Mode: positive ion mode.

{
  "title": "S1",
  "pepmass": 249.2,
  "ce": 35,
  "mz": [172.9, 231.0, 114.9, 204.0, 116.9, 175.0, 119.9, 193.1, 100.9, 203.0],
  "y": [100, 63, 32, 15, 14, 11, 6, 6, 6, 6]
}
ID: Best ion formula, uncertain: C13H29O4+. The call may need more than this one scan. It comes off at 1517 s.

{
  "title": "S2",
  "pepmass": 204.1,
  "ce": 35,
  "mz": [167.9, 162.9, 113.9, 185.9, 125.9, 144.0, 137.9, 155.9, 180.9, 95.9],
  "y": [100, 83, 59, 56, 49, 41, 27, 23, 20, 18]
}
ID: Best ion formula, uncertain: C8H14NO5+. The call may need more than this one scan. It comes off at 1678 s.

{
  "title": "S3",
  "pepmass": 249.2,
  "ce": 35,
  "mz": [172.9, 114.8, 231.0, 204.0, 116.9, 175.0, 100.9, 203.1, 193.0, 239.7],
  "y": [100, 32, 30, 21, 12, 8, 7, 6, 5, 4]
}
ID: Best ion formula, uncertain: C13H29O4+. The call may need more than this one scan. It comes off at 1541 s.

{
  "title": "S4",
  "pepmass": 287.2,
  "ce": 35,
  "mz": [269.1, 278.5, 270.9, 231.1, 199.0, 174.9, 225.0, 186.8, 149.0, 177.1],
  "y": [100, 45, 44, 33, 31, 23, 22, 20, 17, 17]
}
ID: Best ion formula, uncertain: C16H31O4+. The call may need more than this one scan. It comes off at 1662 s.

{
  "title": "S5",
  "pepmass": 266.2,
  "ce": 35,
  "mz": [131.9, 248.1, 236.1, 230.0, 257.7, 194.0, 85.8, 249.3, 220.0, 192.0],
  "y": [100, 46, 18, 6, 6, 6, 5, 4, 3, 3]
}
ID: Best ion formula, uncertain: C12H28NO5+. The call may need more than this one scan. It comes off at 1489 s.

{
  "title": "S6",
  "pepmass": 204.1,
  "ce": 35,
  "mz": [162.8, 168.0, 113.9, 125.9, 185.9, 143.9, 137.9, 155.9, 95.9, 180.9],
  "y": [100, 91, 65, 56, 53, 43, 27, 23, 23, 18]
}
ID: Best ion formula, uncertain: C8H14NO5+. The call may need more than this one scan. It comes off at 1659 s.

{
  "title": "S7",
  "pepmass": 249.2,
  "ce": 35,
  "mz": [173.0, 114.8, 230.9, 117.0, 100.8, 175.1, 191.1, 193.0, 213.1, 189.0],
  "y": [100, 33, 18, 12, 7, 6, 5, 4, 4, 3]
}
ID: Best ion formula, uncertain: C13H29O4+. The call may need more than this one scan. It comes off at 1608 s.

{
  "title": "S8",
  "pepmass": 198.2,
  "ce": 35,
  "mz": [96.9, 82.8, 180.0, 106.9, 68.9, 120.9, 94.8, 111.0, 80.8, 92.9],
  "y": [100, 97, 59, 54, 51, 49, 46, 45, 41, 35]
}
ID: Best ion formula, uncertain: C12H24NO+. The call may need more than this one scan. It comes off at 1649 s.

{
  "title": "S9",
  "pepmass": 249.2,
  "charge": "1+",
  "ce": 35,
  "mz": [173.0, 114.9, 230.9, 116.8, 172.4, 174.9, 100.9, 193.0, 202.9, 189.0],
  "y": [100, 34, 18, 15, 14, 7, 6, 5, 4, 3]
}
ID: Best ion formula, uncertain: C13H29O4+. The call may need more than this one scan. It comes off at 1672 s.

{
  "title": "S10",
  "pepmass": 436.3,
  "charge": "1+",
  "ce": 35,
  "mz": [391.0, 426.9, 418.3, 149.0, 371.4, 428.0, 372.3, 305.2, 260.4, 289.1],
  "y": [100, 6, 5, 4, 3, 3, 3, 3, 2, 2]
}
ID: Best ion formula, uncertain: C26H46NO4+. The call may need more than this one scan. It comes off at 1405 s.

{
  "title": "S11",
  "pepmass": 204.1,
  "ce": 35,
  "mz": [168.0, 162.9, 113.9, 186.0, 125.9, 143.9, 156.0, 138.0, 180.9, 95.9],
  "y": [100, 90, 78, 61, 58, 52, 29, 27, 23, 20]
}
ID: Best ion formula, uncertain: C8H14NO5+. The call may need more than this one scan. It comes off at 1628 s.

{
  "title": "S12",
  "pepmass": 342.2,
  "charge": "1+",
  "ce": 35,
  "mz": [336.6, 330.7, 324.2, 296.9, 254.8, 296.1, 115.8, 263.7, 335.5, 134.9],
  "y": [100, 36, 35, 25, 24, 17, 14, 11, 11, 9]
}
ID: Best ion formula, uncertain: C13H28NO9+. The call may need more than this one scan. It comes off at 1597 s.

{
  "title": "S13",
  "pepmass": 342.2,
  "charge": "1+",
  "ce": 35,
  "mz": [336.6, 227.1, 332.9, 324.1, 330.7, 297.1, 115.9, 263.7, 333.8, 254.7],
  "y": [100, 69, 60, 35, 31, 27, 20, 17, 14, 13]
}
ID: Best ion formula, uncertain: C13H28NO9+. The call may need more than this one scan. It comes off at 1602 s.

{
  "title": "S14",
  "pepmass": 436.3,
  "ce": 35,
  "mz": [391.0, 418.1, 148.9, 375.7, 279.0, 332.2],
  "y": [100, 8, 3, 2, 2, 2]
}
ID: Best ion formula, uncertain: C26H46NO4+. The call may need more than this one scan. It comes off at 1542 s.

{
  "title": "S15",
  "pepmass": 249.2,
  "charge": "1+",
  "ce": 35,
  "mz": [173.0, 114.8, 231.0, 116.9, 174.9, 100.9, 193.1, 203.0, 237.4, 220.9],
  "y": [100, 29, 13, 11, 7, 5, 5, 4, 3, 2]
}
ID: Best ion formula, uncertain: C13H29O4+. The call may need more than this one scan. It comes off at 1645 s.

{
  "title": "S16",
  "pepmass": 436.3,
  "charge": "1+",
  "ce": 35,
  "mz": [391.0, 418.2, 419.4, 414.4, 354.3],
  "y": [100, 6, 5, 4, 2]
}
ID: Best ion formula, uncertain: C26H46NO4+. The call may need more than this one scan. It comes off at 1665 s.

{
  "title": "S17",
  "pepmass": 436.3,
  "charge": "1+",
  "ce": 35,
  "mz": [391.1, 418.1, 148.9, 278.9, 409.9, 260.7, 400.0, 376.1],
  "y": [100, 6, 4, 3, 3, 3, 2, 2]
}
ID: Best ion formula, uncertain: C26H46NO4+. The call may need more than this one scan. It comes off at 1535 s.

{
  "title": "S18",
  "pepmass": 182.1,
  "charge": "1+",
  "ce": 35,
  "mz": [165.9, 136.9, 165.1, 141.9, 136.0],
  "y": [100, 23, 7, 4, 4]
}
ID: Best ion formula, uncertain: C9H12NO3+. The call may need more than this one scan. It comes off at 1470 s.

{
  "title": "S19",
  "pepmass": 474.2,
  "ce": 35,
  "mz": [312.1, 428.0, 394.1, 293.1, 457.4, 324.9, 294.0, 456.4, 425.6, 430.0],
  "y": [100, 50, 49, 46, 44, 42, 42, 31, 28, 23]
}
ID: Best ion formula, uncertain: C18H36NO13+. The call may need more than this one scan. It comes off at 1473 s.

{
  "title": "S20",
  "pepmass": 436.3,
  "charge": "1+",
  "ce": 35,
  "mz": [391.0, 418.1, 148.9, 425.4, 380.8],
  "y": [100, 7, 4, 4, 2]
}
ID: Best ion formula, uncertain: C26H46NO4+. The call may need more than this one scan. It comes off at 1661 s.

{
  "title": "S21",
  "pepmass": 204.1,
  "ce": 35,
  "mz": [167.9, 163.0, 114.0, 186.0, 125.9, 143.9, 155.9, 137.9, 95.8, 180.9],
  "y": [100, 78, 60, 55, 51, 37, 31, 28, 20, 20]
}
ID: Best ion formula, uncertain: C8H14NO5+. The call may need more than this one scan. It comes off at 1636 s.

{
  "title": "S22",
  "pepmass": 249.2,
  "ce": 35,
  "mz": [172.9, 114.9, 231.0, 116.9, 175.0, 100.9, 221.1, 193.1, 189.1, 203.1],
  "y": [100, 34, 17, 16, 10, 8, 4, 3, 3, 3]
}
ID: Best ion formula, uncertain: C13H29O4+. The call may need more than this one scan. It comes off at 1641 s.

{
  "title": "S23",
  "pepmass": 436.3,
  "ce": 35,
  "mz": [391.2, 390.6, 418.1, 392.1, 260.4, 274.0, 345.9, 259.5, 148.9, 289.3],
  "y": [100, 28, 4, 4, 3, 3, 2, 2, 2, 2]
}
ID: Best ion formula, uncertain: C26H46NO4+. The call may need more than this one scan. It comes off at 1632 s.

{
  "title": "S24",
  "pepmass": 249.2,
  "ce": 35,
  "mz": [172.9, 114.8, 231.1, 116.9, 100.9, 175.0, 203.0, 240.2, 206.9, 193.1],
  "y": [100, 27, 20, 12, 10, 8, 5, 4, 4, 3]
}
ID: Best ion formula, uncertain: C13H29O4+. The call may need more than this one scan. It comes off at 1616 s.

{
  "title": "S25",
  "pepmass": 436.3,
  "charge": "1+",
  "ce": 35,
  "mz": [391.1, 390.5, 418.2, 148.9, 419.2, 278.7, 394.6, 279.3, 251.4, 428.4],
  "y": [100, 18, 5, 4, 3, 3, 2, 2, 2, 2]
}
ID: Best ion formula, uncertain: C26H46NO4+. The call may need more than this one scan. It comes off at 1635 s.

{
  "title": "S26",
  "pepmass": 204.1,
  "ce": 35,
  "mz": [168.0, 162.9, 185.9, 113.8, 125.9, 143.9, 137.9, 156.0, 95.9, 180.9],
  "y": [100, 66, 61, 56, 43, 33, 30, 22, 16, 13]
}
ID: Best ion formula, uncertain: C8H14NO5+. The call may need more than this one scan. It comes off at 1542 s.

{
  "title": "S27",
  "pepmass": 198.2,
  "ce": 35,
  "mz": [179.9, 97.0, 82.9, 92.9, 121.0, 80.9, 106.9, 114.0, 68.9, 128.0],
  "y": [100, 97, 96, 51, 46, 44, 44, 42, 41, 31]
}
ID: Best ion formula, uncertain: C12H24NO+. The call may need more than this one scan. It comes off at 1678 s.

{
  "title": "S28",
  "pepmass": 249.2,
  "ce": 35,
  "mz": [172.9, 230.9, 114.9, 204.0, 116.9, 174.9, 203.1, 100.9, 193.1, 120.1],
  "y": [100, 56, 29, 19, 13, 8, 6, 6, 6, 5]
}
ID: Best ion formula, uncertain: C13H29O4+. The call may need more than this one scan. It comes off at 1508 s.

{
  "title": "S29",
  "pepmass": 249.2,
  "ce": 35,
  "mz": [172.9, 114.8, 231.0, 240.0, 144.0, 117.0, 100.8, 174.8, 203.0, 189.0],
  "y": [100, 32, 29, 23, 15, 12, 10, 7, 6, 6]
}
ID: Best ion formula, uncertain: C13H29O4+. The call may need more than this one scan. It comes off at 1567 s.

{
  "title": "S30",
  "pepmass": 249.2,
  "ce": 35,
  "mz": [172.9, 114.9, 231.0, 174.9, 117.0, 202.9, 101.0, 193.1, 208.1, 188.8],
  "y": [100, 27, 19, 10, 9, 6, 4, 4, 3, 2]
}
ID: Best ion formula, uncertain: C13H29O4+. The call may need more than this one scan. It comes off at 1665 s.

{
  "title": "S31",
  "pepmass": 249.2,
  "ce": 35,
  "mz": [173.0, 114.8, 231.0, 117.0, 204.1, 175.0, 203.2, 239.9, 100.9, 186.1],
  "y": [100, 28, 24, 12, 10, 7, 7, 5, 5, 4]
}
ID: Best ion formula, uncertain: C13H29O4+. The call may need more than this one scan. It comes off at 1547 s.

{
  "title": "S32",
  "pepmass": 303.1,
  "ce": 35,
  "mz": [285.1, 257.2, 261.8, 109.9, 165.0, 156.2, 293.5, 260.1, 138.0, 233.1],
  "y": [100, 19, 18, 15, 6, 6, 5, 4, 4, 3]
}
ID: Best ion formula, uncertain: C16H15O6+. The call may need more than this one scan. It comes off at 1575 s.

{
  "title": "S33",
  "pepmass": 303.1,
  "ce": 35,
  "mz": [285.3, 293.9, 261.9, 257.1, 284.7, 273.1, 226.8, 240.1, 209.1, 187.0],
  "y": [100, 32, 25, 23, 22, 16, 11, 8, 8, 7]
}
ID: Best ion formula, uncertain: C16H15O6+. The call may need more than this one scan. It comes off at 1571 s.

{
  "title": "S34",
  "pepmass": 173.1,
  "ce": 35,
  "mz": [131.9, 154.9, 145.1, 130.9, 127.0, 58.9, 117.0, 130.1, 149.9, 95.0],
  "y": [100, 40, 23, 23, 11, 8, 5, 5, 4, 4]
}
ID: Best ion formula, uncertain: C8H17N2O2+. The call may need more than this one scan. It comes off at 1491 s.

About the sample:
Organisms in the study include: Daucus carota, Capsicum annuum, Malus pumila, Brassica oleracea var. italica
Mass spectrometer: LTQ-FT (Thermo Fisher Scientific)
This injection: organism: Daucus carota; tissue: root; isolate: KDRI2022_SE62_KP003
Dataset: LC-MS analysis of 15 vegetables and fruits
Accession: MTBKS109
